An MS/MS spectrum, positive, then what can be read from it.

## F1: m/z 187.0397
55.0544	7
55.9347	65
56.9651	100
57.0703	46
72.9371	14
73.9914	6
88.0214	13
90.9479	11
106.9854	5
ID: Likely inorganic or metal-containing ion. A better scan would help confirm this. Estimated probability 0.78. Elutes at 2.6 min.

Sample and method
Organism or sample type: Homo sapiens
Instrument: Q Exactive
Clinical group: first episode psychosis
Material: plasma
Data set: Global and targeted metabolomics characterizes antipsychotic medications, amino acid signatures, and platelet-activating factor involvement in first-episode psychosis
